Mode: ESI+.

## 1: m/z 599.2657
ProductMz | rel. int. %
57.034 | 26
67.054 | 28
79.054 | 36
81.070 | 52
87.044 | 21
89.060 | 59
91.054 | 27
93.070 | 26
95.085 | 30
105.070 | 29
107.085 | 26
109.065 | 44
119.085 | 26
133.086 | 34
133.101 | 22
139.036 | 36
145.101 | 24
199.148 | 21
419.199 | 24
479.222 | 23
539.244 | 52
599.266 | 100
Losses from the precursor: C2H4O2 to 539.244. By mass alone: 145.101 C11H13+, 119.085 C9H11+, 107.085 C8H11+, 105.070 C8H9+, 95.085 C7H11+, 93.070 C7H9+, 91.054 C7H7+, 89.060 C4H9O2+, 87.044 C4H7O2+, 81.070 C6H9+, 79.054 C6H7+, 67.054 C5H7+, 57.034 C3H5O+. Commonly read as 91.054 (benzyl or tropylium), 89.060 (polyethylene glycol unit), though other structures fit. RT 298 s.

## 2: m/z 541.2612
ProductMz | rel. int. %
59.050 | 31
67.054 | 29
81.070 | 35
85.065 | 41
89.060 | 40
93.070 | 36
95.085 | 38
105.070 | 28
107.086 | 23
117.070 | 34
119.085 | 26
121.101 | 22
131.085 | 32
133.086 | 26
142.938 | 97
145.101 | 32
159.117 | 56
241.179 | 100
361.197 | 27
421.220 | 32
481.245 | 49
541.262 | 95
Tentative composition C27H41O11+. A better scan would help confirm this. (p = 0.77). RT 299 s.
Peaks: 59.050 C3H7O+ | 67.054 C5H7+ | 81.070 C6H9+ | 85.065 C5H9O+ | 89.060 C4H9O2+ | 93.070 C7H9+ | 95.085 C7H11+ | 105.070 C8H9+ | 107.086 C8H11+ | 117.070 C9H9+ | 119.085 C9H11+ | 121.101 C9H13+ | 131.085 C10H11+ | 145.101 C11H13+ | 159.117 C12H15+ | 241.179 C14H25O3+ | 421.220 C23H33O7+ loss of C4H8O4 | 481.245 C25H37O9+ loss of C2H4O2 | 541.262 C27H41O11+ precursor

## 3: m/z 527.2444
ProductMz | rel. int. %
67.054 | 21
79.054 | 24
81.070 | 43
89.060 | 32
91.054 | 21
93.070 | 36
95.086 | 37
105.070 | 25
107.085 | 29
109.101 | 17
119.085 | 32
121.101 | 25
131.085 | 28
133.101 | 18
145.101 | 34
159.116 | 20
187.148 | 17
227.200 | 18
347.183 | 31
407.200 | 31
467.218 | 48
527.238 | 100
Losses from the precursor: C6H12O6 to 347.183. By mass alone: 159.116 C12H15+, 145.101 C11H13+, 131.085 C10H11+, 121.101 C9H13+, 119.085 C9H11+, 109.101 C8H13+, 107.085 C8H11+, 105.070 C8H9+, 95.086 C7H11+, 93.070 C7H9+, 91.054 C7H7+, 89.060 C4H9O2+, 81.070 C6H9+, 79.054 C6H7+, 67.054 C5H7+. Commonly read as 91.054 (benzyl or tropylium), 89.060 (polyethylene glycol unit), though other structures fit. RT 299 s.

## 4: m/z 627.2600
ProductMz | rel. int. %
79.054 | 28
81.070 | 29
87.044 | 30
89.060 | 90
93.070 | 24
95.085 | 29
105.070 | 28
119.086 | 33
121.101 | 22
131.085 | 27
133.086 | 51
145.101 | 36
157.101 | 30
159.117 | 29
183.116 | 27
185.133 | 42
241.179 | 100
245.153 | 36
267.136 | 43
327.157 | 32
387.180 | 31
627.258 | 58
Tentative composition C28H44NaO14+. Another ion of the same compound would help confirm this. (p = 0.59). RT 299 s.
Peaks: 79.054 C6H7+ | 81.070 C6H9+ | 87.044 C4H7O2+ | 89.060 C4H9O2+ | 93.070 C7H9+ | 95.085 C7H11+ | 105.070 C8H9+ | 119.086 C9H11+ | 121.101 C9H13+ | 131.085 C10H11+ | 145.101 C11H13+ | 157.101 C12H13+ | 159.117 C12H15+ | 183.116 C14H15+ | 185.133 C14H17+ | 241.179 C14H25O3+ | 245.153 C16H21O2+ | 267.136 C16H20NaO2+ | 387.180 C20H28NaO6+ | 627.258 C28H44NaO14+ precursor

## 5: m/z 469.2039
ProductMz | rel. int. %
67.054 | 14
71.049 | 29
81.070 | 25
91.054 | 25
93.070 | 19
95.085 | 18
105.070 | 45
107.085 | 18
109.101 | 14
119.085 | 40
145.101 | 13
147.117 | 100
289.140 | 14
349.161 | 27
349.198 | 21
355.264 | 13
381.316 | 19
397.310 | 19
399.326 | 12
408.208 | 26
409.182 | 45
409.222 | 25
C21H34NaO10+; most likely C21H34O10 as [M+Na]+. No structure assigned. (p = 0.87). RT 300 s.
Peaks: 67.054 C5H7+ | 71.049 C4H7O+ | 81.070 C6H9+ | 91.054 C7H7+ | 93.070 C7H9+ | 95.085 C7H11+ | 105.070 C8H9+ | 107.085 C8H11+ | 109.101 C8H13+ | 119.085 C9H11+ | 145.101 C11H13+ | 147.117 C11H15+ | 289.140 C15H22NaO4+ loss of C6H12O6 | 349.161 C17H26NaO6+ loss of C4H8O4 | 349.198 C18H30NaO5+ loss of C3H4O5 | 409.182 C19H30NaO8+ loss of C2H4O2

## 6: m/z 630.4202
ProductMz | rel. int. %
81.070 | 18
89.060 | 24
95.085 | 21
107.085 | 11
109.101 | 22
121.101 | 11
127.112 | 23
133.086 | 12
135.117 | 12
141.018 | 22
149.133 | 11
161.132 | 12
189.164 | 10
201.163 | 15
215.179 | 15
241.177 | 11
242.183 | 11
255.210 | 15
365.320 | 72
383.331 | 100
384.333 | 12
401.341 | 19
C33H60NO10+; most likely C33H56O10 as [M+NH4]+. No structure assigned. (p = 0.72). RT 300 s.
Peaks: 81.070 C6H9+ | 89.060 C4H9O2+ | 95.085 C7H11+ | 107.085 C8H11+ | 109.101 C8H13+ | 121.101 C9H13+ | 127.112 C8H15O+ | 135.117 C10H15+ | 141.018 C6H5O4+ | 149.133 C11H17+ | 161.132 C12H17+ | 189.164 C14H21+ | 201.163 C15H21+ | 215.179 C16H23+ | 255.210 C19H27+ | 401.341 C27H45O2+

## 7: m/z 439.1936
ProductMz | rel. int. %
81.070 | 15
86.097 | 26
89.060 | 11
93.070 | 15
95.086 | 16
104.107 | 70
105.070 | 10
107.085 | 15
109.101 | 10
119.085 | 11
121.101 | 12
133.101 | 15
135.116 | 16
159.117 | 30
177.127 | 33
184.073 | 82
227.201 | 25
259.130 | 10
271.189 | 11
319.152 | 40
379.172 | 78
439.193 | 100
Losses from the precursor: C2H4O2 to 379.172, C6H12O6 to 259.130. By mass alone: 159.117 C12H15+, 135.116 C10H15+, 121.101 C9H13+, 119.085 C9H11+, 109.101 C8H13+, 107.085 C8H11+, 105.070 C8H9+, 104.107 C5H14NO+, 95.086 C7H11+, 93.070 C7H9+, 89.060 C4H9O2+, 86.097 C5H12N+, 81.070 C6H9+. Commonly read as 104.107 (choline), though other structures fit. RT 301 s.

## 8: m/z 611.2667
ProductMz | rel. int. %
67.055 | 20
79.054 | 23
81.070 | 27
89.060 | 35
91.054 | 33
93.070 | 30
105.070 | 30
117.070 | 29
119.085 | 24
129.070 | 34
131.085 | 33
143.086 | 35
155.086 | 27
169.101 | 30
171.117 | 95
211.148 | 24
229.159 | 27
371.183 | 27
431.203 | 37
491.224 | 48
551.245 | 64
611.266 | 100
Tentative composition C28H44NaO13+. (p = 0.59). RT 301 s.
Peaks: 67.055 C5H7+ | 79.054 C6H7+ | 81.070 C6H9+ | 89.060 C4H9O2+ | 91.054 C7H7+ | 93.070 C7H9+ | 105.070 C8H9+ | 117.070 C9H9+ | 119.085 C9H11+ | 129.070 C10H9+ | 131.085 C10H11+ | 143.086 C11H11+ | 155.086 C12H11+ | 169.101 C13H13+ | 171.117 C13H15+ | 211.148 C16H19+ | 229.159 C16H21O+ | 371.183 C20H28NaO5+ | 431.203 C22H32NaO7+ loss of C6H12O6 | 551.245 C26H40NaO11+ loss of C2H4O2 | 611.266 C28H44NaO13+ precursor

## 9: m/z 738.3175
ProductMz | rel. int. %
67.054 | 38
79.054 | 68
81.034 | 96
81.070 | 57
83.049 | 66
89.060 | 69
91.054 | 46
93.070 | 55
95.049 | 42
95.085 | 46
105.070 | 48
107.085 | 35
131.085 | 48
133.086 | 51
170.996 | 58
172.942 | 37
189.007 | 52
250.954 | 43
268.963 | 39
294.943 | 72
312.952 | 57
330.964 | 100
Candidate ion formulas, none certain: C32H52NO18+ (score 0.68, explains 95%). If right, neutral C32H48O18, [M+NH4]+. Under C32H52NO18+: fragments: 330.964 C3H7O18+, 312.952 C3H5O17+, 294.943 C3H3O16+, 268.963 C2H5O15+, 131.085 C10H11+, 107.085 C8H11+, 105.070 C8H9+, 95.085 C7H11+, 95.049 C6H7O+, 93.070 C7H9+, 91.054 C7H7+, 89.060 C4H9O2+, 83.049 C5H7O+, 81.070 C6H9+, 81.034 C5H5O+, 79.054 C6H7+, 67.054 C5H7+. RT 302 s.

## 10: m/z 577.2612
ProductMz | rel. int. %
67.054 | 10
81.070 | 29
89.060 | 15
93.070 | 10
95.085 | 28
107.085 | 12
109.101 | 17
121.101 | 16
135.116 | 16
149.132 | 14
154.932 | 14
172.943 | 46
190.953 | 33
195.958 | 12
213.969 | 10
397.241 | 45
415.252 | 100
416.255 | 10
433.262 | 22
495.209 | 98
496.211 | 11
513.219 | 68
By mass alone: 149.132 C11H17+, 135.116 C10H15+, 121.101 C9H13+, 109.101 C8H13+, 107.085 C8H11+, 95.085 C7H11+, 93.070 C7H9+, 89.060 C4H9O2+, 81.070 C6H9+, 67.054 C5H7+. RT 303 s.

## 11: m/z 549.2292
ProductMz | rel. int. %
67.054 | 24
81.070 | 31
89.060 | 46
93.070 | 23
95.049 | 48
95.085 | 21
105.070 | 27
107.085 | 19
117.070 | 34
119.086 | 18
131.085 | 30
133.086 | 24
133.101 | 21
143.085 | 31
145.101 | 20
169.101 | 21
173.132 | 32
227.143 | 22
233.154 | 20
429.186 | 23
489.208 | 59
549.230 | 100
Losses from the precursor: C2H4O2 to 489.208. By mass alone: 173.132 C13H17+, 169.101 C13H13+, 145.101 C11H13+, 143.085 C11H11+, 131.085 C10H11+, 119.086 C9H11+, 117.070 C9H9+, 107.085 C8H11+, 105.070 C8H9+, 95.085 C7H11+, 93.070 C7H9+, 89.060 C4H9O2+, 81.070 C6H9+, 67.054 C5H7+. Commonly read as 89.060 (polyethylene glycol unit), though other structures fit. RT 303 s.

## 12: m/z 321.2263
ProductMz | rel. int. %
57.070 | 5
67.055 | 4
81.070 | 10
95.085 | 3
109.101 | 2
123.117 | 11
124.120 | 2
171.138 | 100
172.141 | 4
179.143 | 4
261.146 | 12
[M+H]+ of C16H32O6; best candidate, uncertain: CCCCC(CC)C(=O)OCCOCCOCCOCCO. (p = 0.66). RT 304 s.
Ranked candidates for C16H32O6 [M+H]+: CCCCC(CC)C(=O)OCCOCCOCCOCCO (0.66) | not listed (0.34)
Peaks: 57.070 C4H9+ | 81.070 C6H9+ | 123.117 C9H15+ loss of C7H18O6 | 171.138 C10H19O2+ loss of C6H14O4

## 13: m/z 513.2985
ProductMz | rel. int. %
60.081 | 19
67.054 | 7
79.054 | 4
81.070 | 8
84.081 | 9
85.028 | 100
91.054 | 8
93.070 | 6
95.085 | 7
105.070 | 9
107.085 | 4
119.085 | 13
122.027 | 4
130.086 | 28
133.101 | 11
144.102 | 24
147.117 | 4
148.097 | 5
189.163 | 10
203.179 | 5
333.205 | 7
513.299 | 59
By mass alone: 148.097 C6H14NO3+, 119.085 C9H11+, 105.070 C8H9+, 95.085 C7H11+, 93.070 C7H9+, 91.054 C7H7+, 85.028 C4H5O2+, 84.081 C5H10N+, 81.070 C6H9+, 67.054 C5H7+, 60.081 C3H10N+. Commonly read as 85.028 (the acylcarnitine marker), though other structures fit. Candidate ion formulas, none certain: C26H45N2O6S+ (score 0.30, explains 100%). RT 304 s.

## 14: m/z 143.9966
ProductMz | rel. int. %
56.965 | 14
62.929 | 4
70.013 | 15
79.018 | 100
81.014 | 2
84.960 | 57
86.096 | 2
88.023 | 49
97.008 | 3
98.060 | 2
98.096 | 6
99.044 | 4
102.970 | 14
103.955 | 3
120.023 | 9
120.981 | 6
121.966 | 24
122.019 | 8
By mass alone: 79.018 C5H3O+. RT 304 s.

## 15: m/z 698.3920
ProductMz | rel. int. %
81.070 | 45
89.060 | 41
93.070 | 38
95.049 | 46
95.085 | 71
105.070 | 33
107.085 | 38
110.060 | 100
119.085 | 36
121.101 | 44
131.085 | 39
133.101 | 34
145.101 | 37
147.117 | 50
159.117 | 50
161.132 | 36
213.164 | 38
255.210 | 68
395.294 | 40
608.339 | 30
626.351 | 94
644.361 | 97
Losses from the precursor: 3 H2O to 644.361. By mass alone: 161.132 C12H17+, 159.117 C12H15+, 147.117 C11H15+, 145.101 C11H13+, 131.085 C10H11+, 121.101 C9H13+, 119.085 C9H11+, 107.085 C8H11+, 105.070 C8H9+, 95.085 C7H11+, 93.070 C7H9+, 89.060 C4H9O2+, 81.070 C6H9+. Commonly read as 89.060 (polyethylene glycol unit), though other structures fit. RT 305 s.

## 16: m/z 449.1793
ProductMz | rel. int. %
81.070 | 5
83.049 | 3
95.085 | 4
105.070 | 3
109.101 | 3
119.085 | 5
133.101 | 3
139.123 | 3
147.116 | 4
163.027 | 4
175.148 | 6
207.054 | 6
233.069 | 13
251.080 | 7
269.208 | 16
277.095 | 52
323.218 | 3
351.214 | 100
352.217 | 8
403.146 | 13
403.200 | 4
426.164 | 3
C18H34NaO9S+; most likely C18H34O9S as [M+Na]+. No structure assigned. Another ion of the same compound would help confirm this. (p = 0.78). RT 305 s.
Peaks: 81.070 C6H9+ | 95.085 C7H11+ | 119.085 C9H11+ | 175.148 C13H19+ | 269.208 C14H30NaO3+ loss of C4H4O6S | 351.214 C18H32NaO5+ loss of H2O4S

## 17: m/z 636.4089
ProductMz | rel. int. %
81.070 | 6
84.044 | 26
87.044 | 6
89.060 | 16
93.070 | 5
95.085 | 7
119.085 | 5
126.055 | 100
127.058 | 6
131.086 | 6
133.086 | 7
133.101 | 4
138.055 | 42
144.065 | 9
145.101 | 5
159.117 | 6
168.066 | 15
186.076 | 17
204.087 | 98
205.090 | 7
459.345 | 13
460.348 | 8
Candidate ion formulas, none certain: C35H58NO9+ (score 0.60, explains 93%). Under C35H58NO9+: fragment formulas: 459.345 C29H47O4+, 204.087 C8H14NO5+, 186.076 C8H12NO4+, 168.066 C8H10NO3+, 159.117 C12H15+, 145.101 C11H13+, 131.086 C10H11+, 119.085 C9H11+, 95.085 C7H11+, 93.070 C7H9+, 87.044 C4H7O2+, 81.070 C6H9+. RT 305 s.

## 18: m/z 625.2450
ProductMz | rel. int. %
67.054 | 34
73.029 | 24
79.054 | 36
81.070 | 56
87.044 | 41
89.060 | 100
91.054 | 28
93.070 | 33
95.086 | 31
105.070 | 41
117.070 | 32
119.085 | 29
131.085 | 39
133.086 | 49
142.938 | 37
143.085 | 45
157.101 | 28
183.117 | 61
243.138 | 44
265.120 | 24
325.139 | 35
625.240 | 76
By mass alone: 157.101 C12H13+, 143.085 C11H11+, 131.085 C10H11+, 119.085 C9H11+, 117.070 C9H9+, 105.070 C8H9+, 95.086 C7H11+, 93.070 C7H9+, 91.054 C7H7+, 89.060 C4H9O2+, 87.044 C4H7O2+, 81.070 C6H9+, 79.054 C6H7+, 73.029 C3H5O2+, 67.054 C5H7+. Commonly read as 91.054 (benzyl or tropylium), 89.060 (polyethylene glycol unit), though other structures fit. Candidate ion formulas, none certain: C25H41N2O16+ (score 0.26, explains 95%). RT 305 s.

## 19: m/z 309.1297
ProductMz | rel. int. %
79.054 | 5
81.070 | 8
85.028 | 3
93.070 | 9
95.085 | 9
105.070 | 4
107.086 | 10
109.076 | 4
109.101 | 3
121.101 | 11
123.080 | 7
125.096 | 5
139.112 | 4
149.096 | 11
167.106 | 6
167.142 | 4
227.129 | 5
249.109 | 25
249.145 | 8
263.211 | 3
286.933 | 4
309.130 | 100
C14H22NaO6+; most likely C14H22O6 as [M+Na]+. No structure assigned. (p = 0.71). RT 307 s.
Peaks: 79.054 C6H7+ | 81.070 C6H9+ | 85.028 C4H5O2+ | 93.070 C7H9+ | 95.085 C7H11+ | 105.070 C8H9+ | 107.086 C8H11+ | 109.101 C8H13+ | 121.101 C9H13+ loss of C5H9NaO6 | 123.080 C8H11O+ loss of C6H11NaO5 | 125.096 C8H13O+ loss of C6H9NaO5 | 139.112 C9H15O+ loss of C5H7NaO5 | 149.096 C10H13O+ loss of C4H9NaO5 | 167.106 C10H15O2+ loss of C4H7NaO4 | 167.142 C11H19O+ loss of C3H3NaO5 | 227.129 C12H19O4+ loss of C2H3NaO2 | 249.109 C12H18NaO4+ loss of C2H4O2 | 309.130 C14H22NaO6+ precursor

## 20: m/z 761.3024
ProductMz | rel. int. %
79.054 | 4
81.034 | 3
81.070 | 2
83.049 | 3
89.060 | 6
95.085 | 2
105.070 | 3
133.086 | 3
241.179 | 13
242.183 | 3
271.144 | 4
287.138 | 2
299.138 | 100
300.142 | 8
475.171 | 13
[M+H]+ of C39H44N4O12; a weak lead is Bilirubin glucuronide, C=CC1=C(C)C(=Cc2[nH]c(Cc3[nH]c(C=C4NC(=O)C(C)=C4C=C)c(C)c3CCC(=O)O)c(CCC(=O)OC3OC(C(=O)O)C(O)C(O)C3O)c2C)NC1=O or something close to it. (p = 0.52). RT 307 s.
Ranked candidates for C39H44N4O12 [M+H]+: Bilirubin glucuronide, C=CC1=C(C)C(=Cc2[nH]c(Cc3[nH]c(C=C4NC(=O)C(C)=C4C=C)c(C)c3CCC(=O)O)c(CCC(=O)OC3OC(C(=O)O)C(O)C(O)C3O)c2C)NC1=O (0.23) | mono(glucosyluronic acid)bilirubin, C=CC1=C(C)C(=Cc2[nH]c(Cc3[nH]c(C=C4NC(=O)C(C)=C4C=C)c(C)c3CCC(=O)OC3OC(C(=O)O)C(O)C(O)C3O)c(CCC(=O)O)c2C)NC1=O (0.21) | C=CC1=C(C)C(=Cc2[nH]c(Cc3[nH]c(C=C4NC(=O)C(C)=C4C=C)c(C)c3CCC(=O)O)c(CCC(=O)OC3C(O)C(O)OC(C(=O)O)C3O)c2C)NC1=O (0.03) | C=CC1=C(C)C(=Cc2[nH]c(Cc3[nH]c(C=C4NC(=O)C(C)=C4C=C)c(C)c3CCC(=O)O)c(CCC(=O)OC3C(O)OC(C(=O)O)C(O)C3O)c2C)NC1=O (0.03) | not listed (0.50)
Peaks: 89.060 C4H9O2+ | 241.179 C14H25O3+ | 299.138 C17H19N2O3+ | 475.171 C23H27N2O9+

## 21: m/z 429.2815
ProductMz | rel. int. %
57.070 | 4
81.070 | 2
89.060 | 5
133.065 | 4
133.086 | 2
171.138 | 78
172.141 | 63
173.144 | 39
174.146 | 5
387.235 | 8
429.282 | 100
Losses from the precursor: C3H6 to 387.235. By mass alone: 89.060 C4H9O2+, 57.070 C4H9+. RT 307 s.

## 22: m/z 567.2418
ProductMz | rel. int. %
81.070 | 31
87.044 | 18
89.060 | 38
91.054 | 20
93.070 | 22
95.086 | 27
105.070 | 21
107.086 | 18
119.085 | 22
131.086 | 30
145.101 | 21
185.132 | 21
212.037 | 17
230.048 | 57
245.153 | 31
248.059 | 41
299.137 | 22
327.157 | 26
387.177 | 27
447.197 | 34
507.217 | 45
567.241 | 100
Tentative composition C26H40NaO12+. (p = 0.59). RT 308 s.
Peaks: 81.070 C6H9+ | 87.044 C4H7O2+ | 89.060 C4H9O2+ | 91.054 C7H7+ | 93.070 C7H9+ | 95.086 C7H11+ | 105.070 C8H9+ | 107.086 C8H11+ | 119.085 C9H11+ | 131.086 C10H11+ | 145.101 C11H13+ | 185.132 C14H17+ | 245.153 C16H21O2+ | 327.157 C18H24NaO4+ | 387.177 C20H28NaO6+ loss of C6H12O6 | 447.197 C22H32NaO8+ loss of C4H8O4 | 507.217 C24H36NaO10+ loss of C2H4O2 | 567.241 C26H40NaO12+ precursor

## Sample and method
Sample origin: Homo sapiens
Instrument: Q Exactive
Study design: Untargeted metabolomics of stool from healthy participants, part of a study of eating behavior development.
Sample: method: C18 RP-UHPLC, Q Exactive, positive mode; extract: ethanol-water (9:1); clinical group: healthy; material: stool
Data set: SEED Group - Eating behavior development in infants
Keywords: Metabolomics
